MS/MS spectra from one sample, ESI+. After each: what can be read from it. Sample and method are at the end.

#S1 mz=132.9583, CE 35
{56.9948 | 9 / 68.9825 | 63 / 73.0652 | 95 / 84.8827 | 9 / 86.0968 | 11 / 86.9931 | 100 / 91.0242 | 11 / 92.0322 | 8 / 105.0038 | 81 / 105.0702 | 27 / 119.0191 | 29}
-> Not annotated. The spectrum may be mixed. Elutes at 454 s.

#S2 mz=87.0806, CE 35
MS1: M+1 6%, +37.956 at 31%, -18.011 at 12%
{52.0414 | 18 / 64.3608 | 17 / 69.0702 | 100 <C5H9+ (H2O lost)> / 87.0807 | 26 <C5H11O+ precursor>}
-> The ion is C5H11O+. A better scan would help confirm this. Elutes at 452 s.
Structure candidates for C5H10O [M+H]+, most likely first: Cyclopentanol, OC1CCCC1 0.13; 2-methyl-3-buten-2-ol, C=CC(C)(C)O 0.04; 2-Methyltetrahydrofuran, CC1CCCO1 0.03; other 0.80

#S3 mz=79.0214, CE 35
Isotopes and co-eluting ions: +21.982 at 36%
{56.8975 | 4 / 61.0109 | 22 <C2H5S+ (H2O lost)> / 62.0187 | 6 / 63.9981 | 100 / 67.0436 | 4 / 70.0178 | 5 / 79.0216 | 84 <C2H7OS+ precursor>}
-> [M+H]+ of C2H6OS, probably Dimethyl sulfoxide, C[S+](C)[O-]. A better scan would help confirm this. Elutes at 458 s.
Structure candidates for C2H6OS [M+H]+, most likely first: Dimethyl sulfoxide, C[S+](C)[O-] 0.84; other 0.16

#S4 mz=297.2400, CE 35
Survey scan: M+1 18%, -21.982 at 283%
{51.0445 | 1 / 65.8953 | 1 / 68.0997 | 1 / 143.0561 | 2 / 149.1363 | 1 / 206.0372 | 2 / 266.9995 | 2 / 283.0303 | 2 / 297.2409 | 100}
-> Likely siloxane background ion. A better scan would help confirm this. Elutes at 452 s.

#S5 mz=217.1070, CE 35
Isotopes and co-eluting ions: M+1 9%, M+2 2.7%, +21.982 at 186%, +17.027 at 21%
{55.0546 | 29 <C4H7+> / 57.0702 | 29 <C4H9+> / 59.0495 | 53 <C3H7O+> / 69.0702 | 100 <C5H9+> / 71.0859 | 27 <C5H11+> / 83.0495 | 30 <C5H7O+> / 85.1013 | 8 <C6H13+> / 89.0600 | 9 <C4H9O2+> / 101.0600 | 15 <C5H9O2+> / 111.0445 | 33 <C6H7O2+> / 111.1173 | 45 <C8H15+> / 155.0707 | 37 <C8H11O3+ (C2H6O2 lost)> / 173.0813 | 29 <C8H13O4+ (C2H4O lost)> / 217.1077 | 22 <C10H17O5+ precursor>}
-> Ion C10H17O5+, likely [M+H]+ of C10H16O5; structure open. A better scan would help confirm this. Elutes at 450 s.
Structure candidates, most likely first: Lactone G (AA-DEG), O=C1CCCCC(=O)OCCOCCO1 as [M+H]+ 0.26; bis(2-hydroxyethyl) hexanedioate, O=C(CCCCC(=O)OCCO)OCCO as [M+H-H2O]+ 0.08; 6-[2-(2-hydroxyethoxy)ethoxy]-6-oxohexanoic acid, O=C(O)CCCCC(=O)OCCOCCO as [M+H-H2O]+ 0.03; other 0.63

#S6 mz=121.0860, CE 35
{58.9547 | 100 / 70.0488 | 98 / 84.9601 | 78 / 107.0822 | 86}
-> Ion C5H13O3+, likely [M+H]+ of C5H12O3; structure open. Much of the strong signal is not assigned to this ion. The spectrum may be mixed. Elutes at 460 s.

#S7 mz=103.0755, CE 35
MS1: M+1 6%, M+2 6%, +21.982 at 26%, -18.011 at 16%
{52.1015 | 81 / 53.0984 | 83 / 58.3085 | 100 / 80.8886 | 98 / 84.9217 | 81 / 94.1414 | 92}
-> Ion formula probably C5H11O2+. A better scan would help confirm this. Much of the strong signal is not assigned to this ion. Elutes at 452 s.

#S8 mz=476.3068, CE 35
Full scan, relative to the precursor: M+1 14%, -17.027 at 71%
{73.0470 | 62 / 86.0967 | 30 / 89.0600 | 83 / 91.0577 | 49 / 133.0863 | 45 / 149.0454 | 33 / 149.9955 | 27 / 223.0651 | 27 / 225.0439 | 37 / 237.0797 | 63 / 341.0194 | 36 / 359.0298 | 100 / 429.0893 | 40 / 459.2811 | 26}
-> The ion is C20H46NO11+. Much of the strong signal is not assigned to this ion. Elutes at 453 s.

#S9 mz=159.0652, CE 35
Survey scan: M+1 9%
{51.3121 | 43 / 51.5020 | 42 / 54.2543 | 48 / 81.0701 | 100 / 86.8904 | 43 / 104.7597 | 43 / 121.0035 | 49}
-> The ion is C7H11O4+. A better scan would help confirm this. Much of the strong signal is not assigned to this ion. Elutes at 456 s.

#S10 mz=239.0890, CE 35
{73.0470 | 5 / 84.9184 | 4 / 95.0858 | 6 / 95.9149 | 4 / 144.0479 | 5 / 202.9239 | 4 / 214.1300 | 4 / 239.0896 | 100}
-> The ion is C10H16NaO5+. Another ion of the same compound would help confirm this. The spectrum may be mixed. Elutes at 450 s.

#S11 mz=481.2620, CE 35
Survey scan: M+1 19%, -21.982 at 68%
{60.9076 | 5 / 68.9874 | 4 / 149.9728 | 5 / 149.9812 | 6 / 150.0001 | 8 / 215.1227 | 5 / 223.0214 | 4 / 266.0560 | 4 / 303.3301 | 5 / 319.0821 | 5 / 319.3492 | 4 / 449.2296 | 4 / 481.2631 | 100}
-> Ion formula probably C20H42NaO11+. Another ion of the same compound would help confirm this. Elutes at 451 s.

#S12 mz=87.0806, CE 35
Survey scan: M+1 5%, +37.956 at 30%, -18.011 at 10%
{55.0013 | 15 / 56.1701 | 17 / 64.5945 | 14 / 65.6719 | 14 / 69.0703 | 100 <C5H9+ (H2O lost)> / 73.2696 | 16 / 76.3785 | 18 / 87.0807 | 31 <C5H11O+ precursor>}
-> The ion is C5H11O+. Elutes at 457 s.
Structure candidates for C5H10O [M+H]+, most likely first: Cyclopentanol, OC1CCCC1 0.14; 2-methyl-3-buten-2-ol, C=CC(C)(C)O 0.05; other 0.81

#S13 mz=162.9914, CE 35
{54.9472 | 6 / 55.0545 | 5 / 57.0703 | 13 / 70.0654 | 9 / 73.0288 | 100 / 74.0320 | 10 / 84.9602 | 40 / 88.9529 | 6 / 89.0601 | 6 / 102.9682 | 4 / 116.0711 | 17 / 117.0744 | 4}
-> Unassigned. The spectrum may be mixed. Elutes at 449 s.

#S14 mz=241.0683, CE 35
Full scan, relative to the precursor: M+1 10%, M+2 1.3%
{55.9539 | 38 / 57.0702 | 43 <C4H9+> / 69.0701 | 52 <C5H9+> / 74.9954 | 33 / 81.0700 | 35 <C6H9+> / 95.0862 | 43 <C7H11+> / 97.0651 | 48 <C6H9O+> / 107.0859 | 38 / 109.1011 | 34 / 159.0657 | 51 <C7H11O4+ (C2H3NaO2 lost)> / 181.0476 | 100 <C7H10NaO4+ (C2H4O2 lost)> / 241.0689 | 46 <C9H14NaO6+ precursor>}
-> [M+Na]+ of C9H14O6; best candidate, uncertain: triacetin, CC(=O)OCC(COC(C)=O)OC(C)=O. Elutes at 455 s.
Structure candidates for C9H14O6 [M+Na]+, most likely first: triacetin, CC(=O)OCC(COC(C)=O)OC(C)=O 0.55; other 0.45

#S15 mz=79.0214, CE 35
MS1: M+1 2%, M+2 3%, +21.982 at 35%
{61.0110 | 19 <C2H5S+ (H2O lost)> / 63.9981 | 100 / 71.2916 | 4 / 77.4103 | 4 / 79.0216 | 65 <C2H7OS+ precursor>}
-> Ion C2H7OS+, likely [M+H]+ of C2H6OS; structure open. Elutes at 452 s.
Structure candidates for C2H6OS [M+H]+, most likely first: Dimethyl sulfoxide, C[S+](C)[O-] 0.38; 2-Mercaptoethanol, OCCS 0.13; 1-sulfanylethanol, CC(O)S 0.04; other 0.45

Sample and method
Organism: Vibrio cholerae
MS platform: Thermo Fusion Orbitrap
Run details: method: rp pos; material: bacterial cells; strain: N16961 background; sample source: Bacterial origin; factor: mutanat
Title: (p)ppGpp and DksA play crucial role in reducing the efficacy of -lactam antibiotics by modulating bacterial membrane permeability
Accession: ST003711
